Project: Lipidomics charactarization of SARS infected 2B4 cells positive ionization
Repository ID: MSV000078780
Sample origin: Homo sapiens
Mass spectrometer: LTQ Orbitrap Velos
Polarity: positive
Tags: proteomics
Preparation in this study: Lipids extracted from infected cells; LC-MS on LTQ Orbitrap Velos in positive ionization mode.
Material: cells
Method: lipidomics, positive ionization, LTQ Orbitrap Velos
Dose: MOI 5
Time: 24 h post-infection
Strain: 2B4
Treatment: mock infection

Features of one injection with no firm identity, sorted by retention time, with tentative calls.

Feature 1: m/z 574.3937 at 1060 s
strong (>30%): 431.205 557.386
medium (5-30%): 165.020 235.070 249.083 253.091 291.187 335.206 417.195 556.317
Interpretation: Ion formula C30H56NO9+; adduct and structure open. A better scan would help confirm this. Some main peaks are unassigned, so the spectrum may be mixed.

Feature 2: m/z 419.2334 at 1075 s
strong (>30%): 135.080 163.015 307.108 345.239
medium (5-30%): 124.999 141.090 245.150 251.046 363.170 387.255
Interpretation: Neutral losses: C4H8 to 363.170. Low-mass fragments fit 141.090 C8H13O2+, 135.080 C9H11O+.

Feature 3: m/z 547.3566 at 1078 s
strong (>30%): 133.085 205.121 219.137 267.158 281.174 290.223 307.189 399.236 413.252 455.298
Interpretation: Formula candidates: C27H51N2O9+, score 0.36. Low-mass fragments fit 133.085 C6H13O3+. Often a marker: 133.085 (polyethylene glycol unit); isomers are possible.

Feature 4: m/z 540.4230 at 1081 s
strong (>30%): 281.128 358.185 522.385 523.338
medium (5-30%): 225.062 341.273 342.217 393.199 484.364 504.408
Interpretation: Ion formula C31H58NO6+; adduct and structure open. A better scan would help confirm this. Some main peaks are unassigned, so the spectrum may be mixed.

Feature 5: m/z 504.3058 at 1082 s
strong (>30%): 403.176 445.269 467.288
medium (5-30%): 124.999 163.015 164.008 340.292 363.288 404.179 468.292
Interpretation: Ion formula probably C25H47NO7P+.

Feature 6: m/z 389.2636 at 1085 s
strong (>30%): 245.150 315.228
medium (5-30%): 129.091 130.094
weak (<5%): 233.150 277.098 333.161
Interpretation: Formula candidates: C22H38NaO4+, score 0.08. Low-mass fragments fit 129.091 C7H13O2+.

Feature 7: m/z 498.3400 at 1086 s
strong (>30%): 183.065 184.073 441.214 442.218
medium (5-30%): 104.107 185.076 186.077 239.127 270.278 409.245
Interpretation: Low-mass fragments fit 104.107 C5H14NO+. Often a marker: 104.107 (choline); isomers are possible.

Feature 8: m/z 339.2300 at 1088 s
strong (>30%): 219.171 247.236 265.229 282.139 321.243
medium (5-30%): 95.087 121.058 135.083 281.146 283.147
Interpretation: Ion formula C23H31O2+; adduct and structure open. A better scan would help confirm this. Some main peaks are unassigned, so the spectrum may be mixed.

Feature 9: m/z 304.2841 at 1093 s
strong (>30%): 256.262 [C16H34NO+ loss of CH4O2] 304.283 [precursor]
medium (5-30%): 122.081 [C4H12NO3+ loss of C13H26]
weak (<5%): 118.086 [C5H12NO2+ loss of C12H26O] 286.273 [C17H36NO2+ loss of H2O]
Interpretation: [M+H]+ of C17H37NO3; a weak lead is N,N-bis(2-hydroxyethyl)tridecan-1-amine oxide, CCCCCCCCCCCCC[N+]([O-])(CCO)CCO or something close to it.
Chance of each structure for C17H37NO3 [M+H]+: 40% N,N-bis(2-hydroxyethyl)tridecan-1-amine oxide, CCCCCCCCCCCCC[N+]([O-])(CCO)CCO | 60% something else

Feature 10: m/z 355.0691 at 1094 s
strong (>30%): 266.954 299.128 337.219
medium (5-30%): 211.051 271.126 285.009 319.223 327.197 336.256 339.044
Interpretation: Reads as siloxane background ion. A better scan would help confirm this.

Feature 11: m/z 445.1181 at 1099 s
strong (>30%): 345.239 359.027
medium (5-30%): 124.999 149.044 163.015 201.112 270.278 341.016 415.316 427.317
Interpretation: Reads as siloxane background ion.

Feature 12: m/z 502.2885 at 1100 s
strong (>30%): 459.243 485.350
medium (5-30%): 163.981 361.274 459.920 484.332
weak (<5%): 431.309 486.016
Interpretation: Ion formula C23H46NNaO7P+; adduct and structure open. A better scan would help confirm this. Some main peaks are unassigned, so the spectrum may be mixed.

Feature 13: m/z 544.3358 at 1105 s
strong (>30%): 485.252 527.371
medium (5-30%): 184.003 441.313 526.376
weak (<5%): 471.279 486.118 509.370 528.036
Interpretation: Ion formula C26H52NNaO7P+; adduct and structure open. A better scan would help confirm this.

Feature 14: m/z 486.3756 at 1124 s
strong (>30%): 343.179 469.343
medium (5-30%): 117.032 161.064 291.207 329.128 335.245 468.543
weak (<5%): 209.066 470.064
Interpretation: Ion formula probably C27H52NO6+. A better scan would help confirm this.

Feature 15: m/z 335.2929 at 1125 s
strong (>30%): 335.293 [precursor]
medium (5-30%): 95.085 [C7H11+] 109.101 [C8H13+] 121.101 [C9H13+] 123.116 [C9H15+] 137.132 [C10H17+ loss of C12H22O2] 161.132 [C12H17+ loss of C10H22O2] 317.282 [C22H37O+ loss of H2O]
weak (<5%): 135.116 [C10H15+] 141.127 [C9H17O+ loss of C13H22O]
Interpretation: Ion C22H39O2+, likely [M+H]+ of C22H38O2; structure open. Likely class: Fatty Acyls.

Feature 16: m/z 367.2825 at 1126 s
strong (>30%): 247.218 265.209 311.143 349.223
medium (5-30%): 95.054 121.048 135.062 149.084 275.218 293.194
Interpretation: Ion formula probably C22H39O4+. A better scan would help confirm this. Some main peaks are unassigned, so the spectrum may be mixed.

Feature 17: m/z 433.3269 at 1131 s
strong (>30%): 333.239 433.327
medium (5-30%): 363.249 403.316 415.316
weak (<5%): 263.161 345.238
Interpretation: Formula candidates: C25H46NaO4+, score 0.33. Neutral losses: H2O to 415.316.

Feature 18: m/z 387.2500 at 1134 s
strong (>30%): 233.153 [C15H21O2+ loss of C9H14O2] 387.250 [precursor]
medium (5-30%): 99.044 [C5H7O2+] 229.121 [C15H17O2+ loss of C9H18O2] 270.278 285.183 [C19H25O2+ loss of C5H10O2] 313.179 [C20H25O3+ loss of C4H10O] 315.228 341.207 351.205
Interpretation: Ion C24H35O4+, likely [M+H]+ of C24H34O4; structure open.

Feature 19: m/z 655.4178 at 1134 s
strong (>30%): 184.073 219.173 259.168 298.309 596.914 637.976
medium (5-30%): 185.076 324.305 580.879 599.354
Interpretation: Neutral losses: C4H8 to 599.354.

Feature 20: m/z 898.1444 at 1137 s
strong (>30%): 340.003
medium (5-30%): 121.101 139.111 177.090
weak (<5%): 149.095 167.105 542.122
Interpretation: Low-mass fragments fit 139.111 C9H15O+, 121.101 C9H13+.

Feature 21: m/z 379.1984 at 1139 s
strong (>30%): 343.223 [C20H32NaO3+ loss of HCl] 379.199 [precursor]
medium (5-30%): 315.228 [C19H32NaO2+ loss of CHClO] 351.204 [C19H33ClNaO2+ loss of CO]
weak (<5%): 219.173 [C15H23O+ loss of C5H10ClNaO2] 233.150
Interpretation: Ion formula probably C20H33ClNaO3+.

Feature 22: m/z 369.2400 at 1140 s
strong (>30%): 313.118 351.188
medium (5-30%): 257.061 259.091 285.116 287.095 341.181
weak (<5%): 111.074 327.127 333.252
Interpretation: Ion formula C24H33O3+; adduct and structure open. A better scan would help confirm this. Some main peaks are unassigned, so the spectrum may be mixed.

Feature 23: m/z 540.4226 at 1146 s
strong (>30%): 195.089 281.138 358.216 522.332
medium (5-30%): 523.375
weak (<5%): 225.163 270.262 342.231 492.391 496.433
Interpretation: Ion formula probably C31H58NO6+. A better scan would help confirm this.

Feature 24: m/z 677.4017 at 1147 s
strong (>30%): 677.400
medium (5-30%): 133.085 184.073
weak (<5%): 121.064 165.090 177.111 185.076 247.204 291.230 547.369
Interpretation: Low-mass fragments fit 133.085 C6H13O3+, 121.064 C8H9O+. Often a marker: 133.085 (polyethylene glycol unit); isomers are possible.

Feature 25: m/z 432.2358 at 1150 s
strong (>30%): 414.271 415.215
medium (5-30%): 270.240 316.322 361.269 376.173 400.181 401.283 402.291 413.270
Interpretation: Ion formula probably C24H34NO6+. A better scan would help confirm this.

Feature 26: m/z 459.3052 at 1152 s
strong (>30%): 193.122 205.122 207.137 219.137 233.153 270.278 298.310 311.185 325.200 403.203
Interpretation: Formula candidates: C23H43N2O7+, score 0.53. If right, neutral C23H42N2O7, [M+H]+. If C23H43N2O7+: fragment formulas: 325.200 C18H29O5+, 311.185 C17H27O5+, 298.310 C19H40NO+, 270.278 C17H36NO+, 233.153 C15H21O2+, 219.137 C14H19O2+, 207.137 C13H19O2+, 205.122 C13H17O2+, 193.122 C12H17O2+.

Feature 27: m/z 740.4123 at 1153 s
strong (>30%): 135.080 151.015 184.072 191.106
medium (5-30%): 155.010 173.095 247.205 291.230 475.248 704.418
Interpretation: Unknown.

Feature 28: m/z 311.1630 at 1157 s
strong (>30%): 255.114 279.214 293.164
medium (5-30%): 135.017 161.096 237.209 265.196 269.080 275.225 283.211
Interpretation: Ion formula C20H23O3+; adduct and structure open. A better scan would help confirm this. Some main peaks are unassigned, so the spectrum may be mixed.

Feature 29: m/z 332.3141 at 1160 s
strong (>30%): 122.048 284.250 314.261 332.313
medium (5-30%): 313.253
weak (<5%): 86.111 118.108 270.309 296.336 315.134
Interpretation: Ion formula C19H42NO3+; adduct and structure open. A better scan would help confirm this. Some main peaks are unassigned, so the spectrum may be mixed.

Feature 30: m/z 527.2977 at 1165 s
strong (>30%): 163.111 [C11H15O+] 527.299 [precursor]
medium (5-30%): 149.059 [C9H9O2+] 159.080 [C11H11O+] 205.122 [C13H17O2+] 239.046 365.195 [C20H29O6+ loss of C11H14O] 470.120 471.122 471.237 [C27H35O7+ loss of C4H8]
Interpretation: Ion C31H43O7+, likely [M+H]+ of C31H42O7; structure open.
Chance of each structure: 17% CC(C)(C)c1cc(CCC(=O)OCC2(COC(=O)CCc3ccc(O)c(C(C)(C)C)c3)COC2)ccc1O as [M+H]+ (in silico) | 10% CC(C)(C)c1cc(CCC(=O)OCC(CO)(CO)COC(=O)CCc2ccc(O)c(C(C)(C)C)c2)ccc1O as [M+H-H2O]+ | 73% something else

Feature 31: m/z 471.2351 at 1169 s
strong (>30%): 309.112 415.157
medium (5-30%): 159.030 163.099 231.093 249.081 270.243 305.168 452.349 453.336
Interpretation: Ion formula C27H35O7+; adduct and structure open. A better scan would help confirm this. Some main peaks are unassigned, so the spectrum may be mixed.

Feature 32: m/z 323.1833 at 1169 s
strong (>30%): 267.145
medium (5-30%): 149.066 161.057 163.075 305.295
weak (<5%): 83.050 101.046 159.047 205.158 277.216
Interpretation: Ion formula probably C18H27O5+. A better scan would help confirm this. Some main peaks are unassigned, so the spectrum may be mixed.

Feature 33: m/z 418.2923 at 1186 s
strong (>30%): 119.085 [C9H11+] 120.088 147.080 [C10H11O+] 203.142 [C14H19O+] 259.205 [C18H27O+ loss of C7H13NO3] 289.142 [C17H21O4+ loss of C8H19N] 329.243 330.248
medium (5-30%): 298.309 400.323
Interpretation: Ion formula probably C25H40NO4+. A better scan would help confirm this.
Chance of each structure for C25H36O4 [M+NH4]+: 32% Lenabasum, CCCCCCC(C)(C)c1cc(O)c2c(c1)OC(C)(C)C1CC=C(C(=O)O)CC21 | 68% something else

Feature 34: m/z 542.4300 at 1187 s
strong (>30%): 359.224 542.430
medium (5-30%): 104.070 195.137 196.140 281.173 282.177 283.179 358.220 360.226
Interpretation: Low-mass fragments fit 104.070 C4H10NO2+.
